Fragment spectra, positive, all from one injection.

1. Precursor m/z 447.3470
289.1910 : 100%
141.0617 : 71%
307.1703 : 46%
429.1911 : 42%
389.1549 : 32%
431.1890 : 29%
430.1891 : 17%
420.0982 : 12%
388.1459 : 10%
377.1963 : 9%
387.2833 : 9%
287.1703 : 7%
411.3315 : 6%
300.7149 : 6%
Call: Tentative composition C28H47O4+. This scan alone may not settle the call. Some main peaks are unassigned, so the spectrum may be mixed. Retention 290 s.

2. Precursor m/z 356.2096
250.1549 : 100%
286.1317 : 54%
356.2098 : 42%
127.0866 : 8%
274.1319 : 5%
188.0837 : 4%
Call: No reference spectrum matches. Candidate ion formulas, none certain: C17H31N3O3P+, score 0.14. Fragments with one fitting formula: 127.0866 C6H11N2O+. Retention 293 s.

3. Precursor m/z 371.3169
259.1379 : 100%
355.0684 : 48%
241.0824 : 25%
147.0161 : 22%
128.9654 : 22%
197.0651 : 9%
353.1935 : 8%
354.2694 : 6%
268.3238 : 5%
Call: Composition C22H43O4+; not identified further. This scan alone may not settle the call. Some main peaks are unassigned, so the spectrum may be mixed. Retention 298 s.

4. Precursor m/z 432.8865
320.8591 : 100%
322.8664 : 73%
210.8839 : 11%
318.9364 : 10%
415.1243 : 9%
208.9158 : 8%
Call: Reads as inorganic or metal-containing ion. This scan alone may not settle the call. Retention 301 s.

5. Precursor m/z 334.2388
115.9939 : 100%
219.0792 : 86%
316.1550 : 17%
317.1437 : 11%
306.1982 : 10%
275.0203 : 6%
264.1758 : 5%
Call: Tentative composition C20H32NO3+. This scan alone may not settle the call. Some main peaks are unassigned, so the spectrum may be mixed. Retention 302 s.

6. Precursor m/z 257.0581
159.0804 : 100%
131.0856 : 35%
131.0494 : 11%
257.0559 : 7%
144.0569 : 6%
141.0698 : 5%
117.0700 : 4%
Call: Tentative composition C11H14O5P+. Retention 302 s.

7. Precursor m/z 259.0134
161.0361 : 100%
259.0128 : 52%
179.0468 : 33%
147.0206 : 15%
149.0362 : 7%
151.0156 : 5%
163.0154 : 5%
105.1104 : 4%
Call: Reads as metal adduct ion. Retention 307 s.

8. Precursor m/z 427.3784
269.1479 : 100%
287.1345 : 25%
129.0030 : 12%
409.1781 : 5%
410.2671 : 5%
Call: Composition C26H51O4+; not identified further. This scan alone may not settle the call. Some main peaks are unassigned, so the spectrum may be mixed. Retention 309 s.

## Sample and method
Species: Homo sapiens
MS platform: LTQ Orbitrap Velos
Treatment: mock infection
Material: cultured lung cells, lipid extract
Method: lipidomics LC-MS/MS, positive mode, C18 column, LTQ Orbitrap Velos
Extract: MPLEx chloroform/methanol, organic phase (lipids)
Strain: Calu-3
Time: 36 h
Title: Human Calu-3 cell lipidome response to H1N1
Tags: omics, lipidomics, H7N9
